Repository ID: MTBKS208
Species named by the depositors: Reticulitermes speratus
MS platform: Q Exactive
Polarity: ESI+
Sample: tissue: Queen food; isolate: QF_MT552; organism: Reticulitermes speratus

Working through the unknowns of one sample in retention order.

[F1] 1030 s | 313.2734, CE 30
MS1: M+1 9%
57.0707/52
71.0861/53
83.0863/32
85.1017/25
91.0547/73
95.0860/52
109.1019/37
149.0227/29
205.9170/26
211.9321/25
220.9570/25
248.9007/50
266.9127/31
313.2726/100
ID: No formula scored well. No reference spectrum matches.

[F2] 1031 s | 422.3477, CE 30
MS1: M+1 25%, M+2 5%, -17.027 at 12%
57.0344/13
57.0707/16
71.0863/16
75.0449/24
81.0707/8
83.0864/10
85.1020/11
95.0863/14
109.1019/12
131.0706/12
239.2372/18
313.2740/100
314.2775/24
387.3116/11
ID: [M+NH4]+ of C22H44O6; a weak lead is [3-(2,3-dihydroxypropoxy)-2-hydroxypropyl] hexadecanoate, CCCCCCCCCCCCCCCC(=O)OCC(O)COCC(O)CO or something close to it. Class: Glycerolipids. Estimated probability 0.52.
Ranked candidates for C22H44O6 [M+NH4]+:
[3-(2,3-dihydroxypropoxy)-2-hydroxypropyl] hexadecanoate, CCCCCCCCCCCCCCCC(=O)OCC(O)COCC(O)CO: 0.33
CC(C)CCCCCCCCCCCCC(=O)OCC(O)COCC(O)CO: 0.05
CCCCCCCCCCCCCCCC(=O)OC(CO)COCC(O)CO (in silico): 0.05
[2-(2,3-dihydroxypropoxy)-3-hydroxypropyl] hexadecanoate, CCCCCCCCCCCCCCCC(=O)OCC(CO)OCC(O)CO: 0.04
other: 0.53
Peaks:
57.0344 C3H5O+
57.0707 C4H9+
71.0863 C5H11+
75.0449 C3H7O2+
81.0707 C6H9+
83.0864 C6H11+
85.1020 C6H13+
95.0863 C7H11+
109.1019 C8H13+
131.0706 C6H11O3+
313.2740 C19H37O3+
387.3116 C22H43O5+ loss of H2O + NH3

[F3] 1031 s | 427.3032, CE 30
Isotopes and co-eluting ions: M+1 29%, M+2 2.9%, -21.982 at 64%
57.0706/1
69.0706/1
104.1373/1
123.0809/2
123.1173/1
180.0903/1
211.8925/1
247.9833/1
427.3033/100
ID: [M+Na]+ of C22H44O6; a weak lead is [3-(2,3-dihydroxypropoxy)-2-hydroxypropyl] hexadecanoate, CCCCCCCCCCCCCCCC(=O)OCC(O)COCC(O)CO or something close to it. Class: Glycerolipids. This ion alone may not settle the call. Estimated probability 0.52.
Peaks:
57.0706 C4H9+
69.0706 C5H9+
123.0809 C8H11O+
123.1173 C9H15+
427.3033 C22H44NaO6+ precursor

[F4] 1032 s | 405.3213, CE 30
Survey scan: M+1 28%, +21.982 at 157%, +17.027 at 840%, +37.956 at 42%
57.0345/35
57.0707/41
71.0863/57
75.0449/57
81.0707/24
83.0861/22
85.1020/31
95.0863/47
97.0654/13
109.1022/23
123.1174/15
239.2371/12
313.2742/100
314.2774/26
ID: [M+H]+ of C22H44O6; a weak lead is [3-(2,3-dihydroxypropoxy)-2-hydroxypropyl] hexadecanoate, CCCCCCCCCCCCCCCC(=O)OCC(O)COCC(O)CO or something close to it. Class: Glycerolipids. Estimated probability 0.52.
Ranked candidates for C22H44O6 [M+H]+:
[3-(2,3-dihydroxypropoxy)-2-hydroxypropyl] hexadecanoate, CCCCCCCCCCCCCCCC(=O)OCC(O)COCC(O)CO: 0.34
[2-(2,3-dihydroxypropoxy)-3-hydroxypropyl] hexadecanoate, CCCCCCCCCCCCCCCC(=O)OCC(CO)OCC(O)CO: 0.06
CCCCCCCCCCCCCCCC(=O)OC(CO)COCC(O)CO (in silico): 0.03
other: 0.57
Peaks:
57.0345 C3H5O+
57.0707 C4H9+
71.0863 C5H11+
75.0449 C3H7O2+
81.0707 C6H9+
83.0861 C6H11+
85.1020 C6H13+
95.0863 C7H11+
97.0654 C6H9O+
109.1022 C8H13+
123.1174 C9H15+
239.2371 C16H31O+
313.2742 C19H37O3+ loss of C3H8O3

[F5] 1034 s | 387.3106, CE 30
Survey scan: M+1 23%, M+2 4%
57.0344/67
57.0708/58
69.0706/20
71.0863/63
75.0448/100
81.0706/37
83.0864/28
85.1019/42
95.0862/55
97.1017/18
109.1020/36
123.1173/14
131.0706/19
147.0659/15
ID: Likely formula C22H42O5 ([M+H]+, ion C22H43O5+). Estimated probability 0.84.
Peaks:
57.0344 C3H5O+
57.0708 C4H9+
69.0706 C5H9+
71.0863 C5H11+
75.0448 C3H7O2+
81.0706 C6H9+
83.0864 C6H11+
85.1019 C6H13+
95.0862 C7H11+
97.1017 C7H13+
109.1020 C8H13+
123.1173 C9H15+
131.0706 C6H11O3+
147.0659 C6H11O4+

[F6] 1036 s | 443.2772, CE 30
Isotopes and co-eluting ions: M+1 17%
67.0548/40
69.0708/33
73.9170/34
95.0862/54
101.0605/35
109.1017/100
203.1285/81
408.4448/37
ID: [M+K]+ of C22H44O6; a weak lead is [3-(2,3-dihydroxypropoxy)-2-hydroxypropyl] hexadecanoate, CCCCCCCCCCCCCCCC(=O)OCC(O)COCC(O)CO or something close to it. Class: Glycerolipids. This ion alone may not settle the call. Estimated probability 0.52.
Peaks:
67.0548 C5H7+
69.0708 C5H9+
95.0862 C7H11+
101.0605 C5H9O2+
109.1017 C8H13+
203.1285 C10H19O4+

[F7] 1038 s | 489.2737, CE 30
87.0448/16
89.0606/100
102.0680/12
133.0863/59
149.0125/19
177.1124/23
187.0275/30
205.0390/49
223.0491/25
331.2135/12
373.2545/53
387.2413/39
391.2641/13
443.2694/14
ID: No formula scored well. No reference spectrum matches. The spectrum may be mixed.

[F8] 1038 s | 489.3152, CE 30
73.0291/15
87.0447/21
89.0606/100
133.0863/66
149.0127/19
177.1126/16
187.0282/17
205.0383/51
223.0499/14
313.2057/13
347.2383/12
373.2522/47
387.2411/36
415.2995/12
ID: No formula scored well. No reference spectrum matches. The spectrum may be mixed.

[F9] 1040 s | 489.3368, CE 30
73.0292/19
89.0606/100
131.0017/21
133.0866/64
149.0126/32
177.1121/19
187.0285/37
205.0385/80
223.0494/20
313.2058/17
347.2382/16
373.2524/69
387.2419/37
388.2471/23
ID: No formula scored well. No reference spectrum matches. The spectrum may be mixed.

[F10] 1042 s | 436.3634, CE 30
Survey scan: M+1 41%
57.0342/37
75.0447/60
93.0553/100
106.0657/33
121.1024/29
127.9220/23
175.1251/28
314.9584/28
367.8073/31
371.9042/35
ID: No formula scored well. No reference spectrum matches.

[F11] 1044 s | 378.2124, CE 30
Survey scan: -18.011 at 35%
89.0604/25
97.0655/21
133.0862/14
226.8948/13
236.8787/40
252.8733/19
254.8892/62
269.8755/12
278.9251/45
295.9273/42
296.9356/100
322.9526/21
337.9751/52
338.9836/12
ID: No formula scored well. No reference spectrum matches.

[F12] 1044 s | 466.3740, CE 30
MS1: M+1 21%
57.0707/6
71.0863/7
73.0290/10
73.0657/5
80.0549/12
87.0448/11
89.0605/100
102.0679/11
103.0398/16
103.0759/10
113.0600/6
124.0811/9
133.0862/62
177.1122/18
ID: Tentative composition C24H52NO7+. The call may need more than this one scan. Estimated probability 0.83.
Peaks:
57.0707 C4H9+
71.0863 C5H11+
73.0290 C3H5O2+
73.0657 C4H9O+
87.0448 C4H7O2+
103.0398 C4H7O3+
103.0759 C5H11O2+
113.0600 C6H9O2+

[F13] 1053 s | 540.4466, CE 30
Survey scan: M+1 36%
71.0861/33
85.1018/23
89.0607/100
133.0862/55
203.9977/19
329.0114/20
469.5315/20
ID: [M+NH4]+ of C28H58O8; a weak lead is CCCCCCCCCCCCCCOCCOCCOCCOCCOCCOCCOCCO or something close to it. Class: Organooxygen compounds. Estimated probability 0.58.
Ranked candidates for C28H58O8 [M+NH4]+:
CCCCCCCCCCCCCCOCCOCCOCCOCCOCCOCCOCCO: 0.58
other: 0.42
Peaks:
71.0861 C5H11+
85.1018 C6H13+

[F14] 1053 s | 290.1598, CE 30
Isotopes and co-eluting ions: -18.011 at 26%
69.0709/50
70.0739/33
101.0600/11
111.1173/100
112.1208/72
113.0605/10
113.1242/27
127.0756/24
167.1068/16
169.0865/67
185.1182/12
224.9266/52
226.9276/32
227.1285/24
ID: Tentative composition C13H24NO6+. Estimated probability 0.64.
Peaks:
69.0709 C5H9+
101.0600 C5H9O2+
111.1173 C8H15+
113.0605 C6H9O2+
127.0756 C7H11O2+
167.1068 C10H15O2+
169.0865 C9H13O3+
185.1182 C10H17O3+
227.1285 C12H19O4+ loss of CH5NO2

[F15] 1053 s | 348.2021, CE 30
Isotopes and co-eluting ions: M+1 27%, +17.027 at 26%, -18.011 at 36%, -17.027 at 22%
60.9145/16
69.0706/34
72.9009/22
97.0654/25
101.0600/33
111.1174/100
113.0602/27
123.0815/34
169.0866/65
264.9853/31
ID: No formula scored well. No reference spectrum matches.

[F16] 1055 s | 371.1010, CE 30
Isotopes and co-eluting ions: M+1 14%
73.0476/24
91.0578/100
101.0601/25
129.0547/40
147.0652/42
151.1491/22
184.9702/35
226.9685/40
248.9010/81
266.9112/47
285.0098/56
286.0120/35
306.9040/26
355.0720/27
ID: No formula scored well. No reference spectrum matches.

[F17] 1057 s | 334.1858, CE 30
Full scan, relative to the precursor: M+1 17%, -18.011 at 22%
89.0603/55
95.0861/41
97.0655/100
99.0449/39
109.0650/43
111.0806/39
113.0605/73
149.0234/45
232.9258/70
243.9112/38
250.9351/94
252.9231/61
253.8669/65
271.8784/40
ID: No formula scored well. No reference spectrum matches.

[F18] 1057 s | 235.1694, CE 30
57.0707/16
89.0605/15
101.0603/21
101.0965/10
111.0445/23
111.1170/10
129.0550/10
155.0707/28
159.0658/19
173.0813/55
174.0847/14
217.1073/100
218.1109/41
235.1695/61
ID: Tentative composition C15H23O2+. The call may need more than this one scan. Some main peaks are unassigned, so the spectrum may be mixed.

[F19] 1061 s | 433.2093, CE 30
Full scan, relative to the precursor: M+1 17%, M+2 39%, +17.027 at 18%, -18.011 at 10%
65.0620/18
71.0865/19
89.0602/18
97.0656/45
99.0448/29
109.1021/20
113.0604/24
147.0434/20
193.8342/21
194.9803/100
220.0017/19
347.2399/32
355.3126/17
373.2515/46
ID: No formula scored well. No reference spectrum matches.

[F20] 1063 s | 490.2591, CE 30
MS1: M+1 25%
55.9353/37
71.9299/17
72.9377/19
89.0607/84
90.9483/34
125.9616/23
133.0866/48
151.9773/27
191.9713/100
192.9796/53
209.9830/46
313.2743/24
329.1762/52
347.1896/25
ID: No formula scored well. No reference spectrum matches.

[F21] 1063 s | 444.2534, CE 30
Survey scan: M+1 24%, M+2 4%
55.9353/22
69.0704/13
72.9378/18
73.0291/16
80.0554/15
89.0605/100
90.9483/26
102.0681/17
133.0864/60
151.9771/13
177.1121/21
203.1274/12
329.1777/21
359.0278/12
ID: No formula scored well. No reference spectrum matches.

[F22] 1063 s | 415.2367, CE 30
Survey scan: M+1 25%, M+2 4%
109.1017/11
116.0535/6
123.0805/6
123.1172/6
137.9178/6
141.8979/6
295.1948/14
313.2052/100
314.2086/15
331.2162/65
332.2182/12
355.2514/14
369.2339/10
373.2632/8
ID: No formula scored well. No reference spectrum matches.

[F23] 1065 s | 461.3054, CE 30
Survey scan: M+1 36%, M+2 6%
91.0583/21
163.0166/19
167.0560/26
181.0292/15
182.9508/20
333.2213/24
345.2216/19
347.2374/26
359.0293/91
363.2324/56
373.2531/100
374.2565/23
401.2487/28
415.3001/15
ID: Neutral losses: CH2O2 to 415.3001. No formula scored well. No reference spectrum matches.

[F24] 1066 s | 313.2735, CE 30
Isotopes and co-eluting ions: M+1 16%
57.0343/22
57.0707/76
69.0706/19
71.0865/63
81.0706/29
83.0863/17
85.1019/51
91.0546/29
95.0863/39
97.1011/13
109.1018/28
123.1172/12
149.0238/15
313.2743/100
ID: Probably MG 16:0, C19H38O4, as [M+H-H2O]+. Estimated probability 0.90.
Peaks:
57.0343 C3H5O+
57.0707 C4H9+
69.0706 C5H9+
71.0865 C5H11+
81.0706 C6H9+
83.0863 C6H11+
85.1019 C6H13+
91.0546 C7H7+
95.0863 C7H11+
97.1011 C7H13+
109.1018 C8H13+
123.1172 C9H15+
313.2743 C19H37O3+ precursor

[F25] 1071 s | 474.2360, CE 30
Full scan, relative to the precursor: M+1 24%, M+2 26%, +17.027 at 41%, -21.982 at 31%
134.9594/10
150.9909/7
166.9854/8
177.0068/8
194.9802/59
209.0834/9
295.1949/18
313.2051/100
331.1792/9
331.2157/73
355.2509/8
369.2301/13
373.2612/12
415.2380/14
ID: No formula scored well. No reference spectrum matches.

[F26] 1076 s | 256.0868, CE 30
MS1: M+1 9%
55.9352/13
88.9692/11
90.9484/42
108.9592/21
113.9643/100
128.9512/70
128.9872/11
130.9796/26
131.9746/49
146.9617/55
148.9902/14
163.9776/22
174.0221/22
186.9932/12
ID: Likely iron adduct ion: FeC10H20N2O2+. Estimated probability 0.95.

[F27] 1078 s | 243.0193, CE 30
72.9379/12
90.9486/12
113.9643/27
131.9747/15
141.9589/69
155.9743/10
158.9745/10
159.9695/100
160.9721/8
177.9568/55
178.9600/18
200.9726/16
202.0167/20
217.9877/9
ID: Reads as inorganic or metal-containing ion. Estimated probability 0.80.

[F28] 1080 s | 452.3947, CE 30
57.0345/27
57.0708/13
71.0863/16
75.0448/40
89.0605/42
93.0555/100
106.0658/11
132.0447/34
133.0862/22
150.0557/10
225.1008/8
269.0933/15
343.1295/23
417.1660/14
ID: Tentative composition C24H54NO6+. The call may need more than this one scan. Estimated probability 0.71. The spectrum may be mixed.
Ranked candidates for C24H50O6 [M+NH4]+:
CCCCCCCCCCCCCCOCCOCCOCCOCCOCCO: 0.39
other: 0.61
Peaks:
57.0345 C3H5O+
57.0708 C4H9+
71.0863 C5H11+
75.0448 C3H7O2+
93.0555 C3H9O3+

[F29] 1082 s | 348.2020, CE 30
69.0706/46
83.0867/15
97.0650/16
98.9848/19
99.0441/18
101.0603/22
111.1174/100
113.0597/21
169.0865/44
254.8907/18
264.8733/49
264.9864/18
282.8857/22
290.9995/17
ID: No formula scored well. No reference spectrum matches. The spectrum may be mixed.
